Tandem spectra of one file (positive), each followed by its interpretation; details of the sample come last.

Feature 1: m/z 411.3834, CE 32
[55.0543] 12 <C4H7+>; [57.0699] 13 <C4H9+>; [67.0542] 13 <C5H7+>; [69.0698] 38 <C5H9+>; [81.0697] 29 <C6H9+>; [83.0853] 25 <C6H11+>; [95.0854] 46 <C7H11+>; [97.1012] 19 <C7H13+>; [109.1010] 100 <C8H13+>; [123.1165] 43; [137.1319] 18 <C10H17+>; [151.1478] 46 <C11H19+>; [375.3674] 16; [393.3771] 20
Annotation: Best ion formula, uncertain: C26H51O3+. Estimated probability 0.56. Observed at 5.9 min.

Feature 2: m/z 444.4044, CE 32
[55.0543] 23 <C4H7+>; [57.0700] 41 <C4H9+>; [69.0698] 84 <C5H9+>; [71.0855] 35 <C5H11+>; [81.0697] 38 <C6H9+>; [83.0854] 52 <C6H11+>; [95.0853] 68 <C7H11+>; [97.1010] 51 <C7H13+>; [101.0595] 31 <C5H9O2+>; [109.1010] 100 <C8H13+>; [111.1166] 41 <C8H15+>; [123.1166] 45; [137.1322] 28 <C10H17+>; [151.1481] 35 <C11H19+>
Annotation: Likely formula C26H50O4 ([M+NH4]+, ion C26H54NO4+). Estimated probability 0.81. Observed at 6.1 min.

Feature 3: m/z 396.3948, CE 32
[72.0807] 11 <C4H10N+>; [84.0806] 100 <C5H10N+>; [86.0963] 12 <C5H12N+>; [110.0962] 18 <C7H12N+>; [141.1382] 11 <C8H17N2+>; [296.2943] 26 <C19H38NO+>; [396.3942] 91 <C24H50N3O+ (precursor)>
Annotation: Best ion formula, uncertain: C24H50N3O+. Estimated probability 0.53. Observed at 6.1 min.

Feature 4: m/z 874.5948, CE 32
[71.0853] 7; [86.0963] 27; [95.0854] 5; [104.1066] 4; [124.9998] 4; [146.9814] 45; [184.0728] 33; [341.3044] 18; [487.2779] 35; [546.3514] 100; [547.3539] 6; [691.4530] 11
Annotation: Fragments with one fitting formula: 95.0854 C7H11+, 86.0963 C5H12N+, 71.0853 C5H11+. Observed at 6.1 min.

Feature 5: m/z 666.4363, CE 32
[60.0808] 5 <C3H10N+>; [86.0963] 20 <C5H12N+>; [124.9996] 11 <C2H6O4P+>; [184.0729] 100 <C5H15NO4P+>; [276.1008] 5; [666.4341] 37 <C33H65NO10P+ (precursor)>
Annotation: A weak lead: PC 25:1;O2, C33H64NO10P, [M+H]+. Estimated probability 0.69. Observed at 6.0 min.

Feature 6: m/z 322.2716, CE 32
[95.0852] 1 <C7H11+>; [111.0803] 1 <C7H11O+>; [113.0595] 1 <C6H9O2+>; [300.9753] 1; [322.2715] 100 <C18H37NNaO2+ (precursor)>
Annotation: The ion is C18H37NNaO2+. Class: Organonitrogen compounds. Another ion of the same compound would help confirm this. Estimated probability 0.98. Observed at 6.1 min.

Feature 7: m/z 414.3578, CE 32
[55.0543] 15 <C4H7+>; [57.0700] 23 <C4H9+>; [69.0698] 59 <C5H9+>; [72.0444] 18 <C3H6NO+>; [81.0698] 21 <C6H9+>; [83.0854] 37 <C6H11+>; [95.0854] 41 <C7H11+>; [97.1012] 21 <C7H13+>; [109.1010] 57 <C8H13+>; [113.0595] 63 <C6H9O2+>; [123.1165] 29; [322.3100] 100 <C21H40NO+>; [368.3153] 95 <C22H42NO3+>; [397.3320] 20 <C24H45O4+>
Annotation: Best ion formula, uncertain: C24H48NO4+. Class: Fatty Acyls. Estimated probability 0.90. Observed at 5.9 min.

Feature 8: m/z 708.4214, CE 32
[86.0963] 38 <C5H12N+>; [124.9995] 6; [146.9815] 10 <C2H5NaO4P+>; [184.0729] 60; [525.3539] 100; [526.3562] 4; [649.3481] 43 <C33H55NaO9P+>; [708.4186] 89 <C36H64NNaO9P+ (precursor)>
Annotation: Best ion formula, uncertain: C36H64NNaO9P+. Estimated probability 0.65. Observed at 6.1 min.
Candidates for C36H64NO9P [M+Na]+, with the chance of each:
  13% CCCCCCCCCCCCCCCC(=O)OCC(COP(=O)([O-])OCC[N+](C)(C)C)OC(=O)CCCCCOc1ccccc1 (in silico)
  87% none of these

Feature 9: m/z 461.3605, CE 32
[57.0699] 4 <C4H9+>; [69.0698] 3 <C5H9+>; [71.0854] 3 <C5H11+>; [81.0696] 2 <C6H9+>; [83.0853] 2 <C6H11+>; [85.1009] 4 <C6H13+>; [95.0854] 3 <C7H11+>; [109.1011] 4 <C8H13+>; [123.0799] 3; [149.0231] 3; [373.3437] 10; [399.3587] 4 <C26H48NaO+>; [443.3458] 13; [461.3574] 100 <C27H50NaO4+ (precursor)>
Annotation: Likely formula C27H50O4 ([M+Na]+, ion C27H50NaO4+). Estimated probability 0.74. Observed at 5.9 min.

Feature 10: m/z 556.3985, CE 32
[60.0808] 8 <C3H10N+>; [86.0963] 17 <C5H12N+>; [95.0853] 4 <C7H11+>; [104.1067] 100 <C5H14NO+>; [109.1009] 6 <C8H13+>; [124.9994] 8 <C2H6O4P+>; [184.0728] 18 <C5H15NO4P+>; [556.3962] 82 <C27H59NO8P+ (precursor)>
Annotation: Best ion formula, uncertain: C27H59NO8P+. Class: Glycerophospholipids. Another ion of the same compound would help confirm this. Estimated probability 0.72. Observed at 5.9 min.

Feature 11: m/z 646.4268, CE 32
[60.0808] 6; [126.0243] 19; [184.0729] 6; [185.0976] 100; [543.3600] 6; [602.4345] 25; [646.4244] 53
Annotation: Losses from the precursor: CO2 to 602.4345. Fragments with one fitting formula: 60.0808 C3H10N+. Observed at 6.1 min.

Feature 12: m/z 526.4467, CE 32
[60.0808] 8; [69.0698] 9 <C5H9+>; [86.0963] 19; [95.0854] 8 <C7H11+>; [104.1068] 100; [109.1010] 12 <C8H13+>; [123.1166] 6; [124.9995] 7; [184.0730] 18 <C9H12O4+•>; [327.2008] 6; [341.3049] 12 <C21H41O3+>; [473.3965] 6 <C31H53O3+>; [491.4081] 12 <C31H55O4+>; [509.4198] 18 <C31H57O5+>
Annotation: Best ion formula, uncertain: C31H60NO5+. Estimated probability 0.68. The spectrum may be mixed. Observed at 6.0 min.

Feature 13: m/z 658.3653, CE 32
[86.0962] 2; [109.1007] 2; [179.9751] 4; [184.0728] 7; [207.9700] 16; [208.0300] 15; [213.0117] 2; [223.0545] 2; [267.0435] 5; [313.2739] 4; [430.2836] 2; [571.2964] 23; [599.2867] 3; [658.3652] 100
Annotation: Fragments with one fitting formula: 109.1007 C8H13+, 86.0962 C5H12N+. Observed at 6.0 min.

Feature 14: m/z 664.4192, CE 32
[60.0808] 5 <C3H10N+>; [86.0963] 22 <C5H12N+>; [124.9995] 12 <C2H6O4P+>; [184.0728] 100 <C5H15NO4P+>; [664.4196] 46 <C33H63NO10P+ (precursor)>
Annotation: Best ion formula, uncertain: C33H63NO10P+. Observed at 6.1 min.

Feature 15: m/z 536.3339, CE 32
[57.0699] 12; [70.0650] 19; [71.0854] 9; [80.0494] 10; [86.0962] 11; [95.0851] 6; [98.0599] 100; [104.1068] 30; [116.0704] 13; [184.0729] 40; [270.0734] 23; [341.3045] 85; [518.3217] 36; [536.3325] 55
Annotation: Candidate ion formulas, none certain: C26H51NO8P+ (score 0.64, explains 100%); C28H46N3O7+ (score 0.29, explains 97%). If right, neutral C26H50NO8P, [M+H]+. Under C26H51NO8P+: peaks explained: 518.3217 C26H49NO7P+, 341.3045 C21H41O3+, 270.0734 C8H17NO7P+, 184.0729 C5H15NO4P+, 116.0704 C5H10NO2+, 104.1068 C5H14NO+, 98.0599 C5H8NO+, 95.0851 C7H11+, 86.0962 C5H12N+, 80.0494 C5H6N+, 71.0854 C5H11+, 70.0650 C4H8N+, 57.0699 C4H9+. Losses from the precursor: H2O to 518.3217. Observed at 6.0 min.

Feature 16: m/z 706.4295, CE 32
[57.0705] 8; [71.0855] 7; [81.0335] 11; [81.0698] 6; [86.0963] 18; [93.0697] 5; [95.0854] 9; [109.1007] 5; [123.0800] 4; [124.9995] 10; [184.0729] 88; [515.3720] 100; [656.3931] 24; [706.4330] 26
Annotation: Candidate ion formulas, none certain: C35H65NO11P+ (score 0.35, explains 100%). Fragments with one fitting formula: 109.1007 C8H13+, 95.0854 C7H11+, 93.0697 C7H9+, 86.0963 C5H12N+, 81.0698 C6H9+, 71.0855 C5H11+, 57.0705 C4H9+. Observed at 6.0 min.

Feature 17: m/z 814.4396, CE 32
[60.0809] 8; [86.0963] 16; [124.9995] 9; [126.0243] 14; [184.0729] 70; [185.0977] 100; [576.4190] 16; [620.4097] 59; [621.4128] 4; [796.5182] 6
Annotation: Fragments with one fitting formula: 86.0963 C5H12N+, 60.0809 C3H10N+. Observed at 6.0 min.

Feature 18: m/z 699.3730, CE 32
[57.0700] 10 <C4H9+>; [71.0490] 26 <C4H7O+>; [71.0854] 7 <C5H11+>; [81.0697] 5 <C6H9+>; [85.1010] 5 <C6H13+>; [95.0854] 6 <C7H11+>; [99.0438] 14 <C5H7O2+>; [109.1010] 4 <C8H13+>; [184.0728] 17 <C9H12O4+•>; [395.3150] 4 <C24H43O4+>; [439.3407] 100 <C26H47O5+>
Annotation: A weak lead: PI 23:1;O, C32H59O14P, [M+H]+. Estimated probability 0.64. Observed at 5.9 min.

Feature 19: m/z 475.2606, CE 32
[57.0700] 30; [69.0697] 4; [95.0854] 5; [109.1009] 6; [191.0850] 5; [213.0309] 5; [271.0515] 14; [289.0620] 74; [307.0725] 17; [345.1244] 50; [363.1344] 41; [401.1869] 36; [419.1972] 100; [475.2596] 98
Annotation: Losses from the precursor: C4H8 to 419.1972. Fragments with one fitting formula: 109.1009 C8H13+, 95.0854 C7H11+, 57.0700 C4H9+. Observed at 6.0 min.

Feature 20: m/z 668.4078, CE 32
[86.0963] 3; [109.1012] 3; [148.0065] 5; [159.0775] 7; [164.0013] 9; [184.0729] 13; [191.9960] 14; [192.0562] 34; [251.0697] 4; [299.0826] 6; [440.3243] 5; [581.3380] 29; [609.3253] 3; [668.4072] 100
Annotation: Fragments with one fitting formula: 109.1012 C8H13+, 86.0963 C5H12N+. Observed at 6.1 min.

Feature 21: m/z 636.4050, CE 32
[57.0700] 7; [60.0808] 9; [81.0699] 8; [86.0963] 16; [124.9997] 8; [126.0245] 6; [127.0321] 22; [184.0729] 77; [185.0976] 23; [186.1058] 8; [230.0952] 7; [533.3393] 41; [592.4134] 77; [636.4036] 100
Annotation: Losses from the precursor: CO2 to 592.4134. Fragments with one fitting formula: 86.0963 C5H12N+, 81.0699 C6H9+, 60.0808 C3H10N+, 57.0700 C4H9+. Observed at 6.1 min.

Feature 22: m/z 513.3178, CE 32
[57.0700] 13 <C4H9+>; [69.0697] 6 <C5H9+>; [71.0854] 10 <C5H11+>; [81.0698] 5 <C6H9+>; [83.0853] 4 <C6H11+>; [85.1010] 5 <C6H13+>; [95.0854] 8 <C7H11+>; [98.9841] 8 <H4O4P+>; [109.1011] 7 <C8H13+>; [155.0100] 8 <C3H8O5P+>; [341.3046] 100 <C21H41O3+>; [477.2965] 16 <C24H46O7P+>
Annotation: Probably LPG 18:0, C24H49O9P, as [M+H]+. Estimated probability 0.71. Observed at 6.0 min.

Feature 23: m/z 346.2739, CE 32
[60.0444] 57 <C2H6NO+>; [79.0539] 71 <C6H7+>; [81.0698] 54 <C6H9+>; [93.0697] 69 <C7H9+>; [95.0852] 87 <C7H11+>; [97.0647] 100 <C6H9O+>; [107.0853] 65 <C8H11+>; [109.1011] 54 <C8H13+>; [111.0805] 55 <C7H11O+>; [113.0597] 84 <C6H9O2+>; [119.0850] 55 <C9H11+>; [123.0800] 68; [300.9812] 76; [346.2727] 93 <C22H36NO2+ (precursor)>
Annotation: The ion is C22H36NO2+. A better scan would help confirm this. Estimated probability 0.95. Observed at 6.1 min.

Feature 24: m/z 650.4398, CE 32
[60.0808] 5 <C3H10N+>; [86.0963] 19 <C5H12N+>; [124.9995] 10 <C2H6O4P+>; [184.0728] 100 <C5H15NO4P+>; [650.4389] 40 <C33H65NO9P+ (precursor)>
Annotation: Probably PC 25:1;O, C33H65NO9P, as [M]+. Estimated probability 0.70. Observed at 6.1 min.

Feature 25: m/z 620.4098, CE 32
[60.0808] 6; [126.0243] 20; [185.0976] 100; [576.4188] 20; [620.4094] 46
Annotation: Losses from the precursor: CO2 to 576.4188. Fragments with one fitting formula: 60.0808 C3H10N+. Observed at 6.0 min.

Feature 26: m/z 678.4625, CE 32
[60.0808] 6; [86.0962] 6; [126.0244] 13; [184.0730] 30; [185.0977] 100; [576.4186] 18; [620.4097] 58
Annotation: Best ion formula, uncertain: C35H67NO9P+. The selected precursor is its M+2 isotope peak. Observed at 6.0 min.

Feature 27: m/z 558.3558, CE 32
[69.0698] 11 <C5H9+>; [81.0697] 8 <C6H9+>; [86.0963] 20 <C5H12N+>; [95.0853] 9 <C7H11+>; [104.1068] 100 <C5H14NO+>; [106.0648] 11 <C7H8N+>; [109.1011] 11 <C8H13+>; [123.1163] 7; [146.9815] 16 <C2H5NaO4P+>; [204.0415] 22; [320.0885] 11 <C10H20NNaO7P+>; [367.2836] 11; [499.2779] 65 <C24H45NaO7P+>; [558.3480] 91 <C27H54NNaO7P+ (precursor)>
Annotation: A weak lead: LPC 19:1, C27H54NO7P, [M+Na]+. A better scan would help confirm this. Estimated probability 0.89. Observed at 5.9 min.

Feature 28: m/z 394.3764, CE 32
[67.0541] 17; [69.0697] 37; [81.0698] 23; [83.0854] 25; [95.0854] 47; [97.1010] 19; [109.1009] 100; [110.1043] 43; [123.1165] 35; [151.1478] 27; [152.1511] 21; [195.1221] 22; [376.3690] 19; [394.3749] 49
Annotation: Fragments with one fitting formula: 151.1478 C11H19+, 109.1009 C8H13+, 97.1010 C7H13+, 95.0854 C7H11+, 83.0854 C6H11+, 81.0698 C6H9+, 69.0697 C5H9+, 67.0541 C5H7+. Observed at 6.0 min.

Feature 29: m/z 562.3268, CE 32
[57.0700] 1 <C4H9+>; [71.0730] 2; [86.0963] 22 <C5H12N+>; [104.1070] 2 <C5H14NO+>; [162.9553] 16 <C2H5KO4P+>; [300.9969] 1; [341.3044] 3 <C21H41O3+>; [503.2523] 25 <C23H45KO7P+>; [562.3262] 100 <C26H54KNO7P+ (precursor)>
Annotation: Probably LPC 18:0, C26H54NO7P, as [M+K]+. Estimated probability 0.78. Observed at 6.1 min.

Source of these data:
Source: Mus musculus
Mass spectrometer: Thermo Q Exactive HF hybrid Orbitrap
Medium: standard chow diet
Material: liver
Project: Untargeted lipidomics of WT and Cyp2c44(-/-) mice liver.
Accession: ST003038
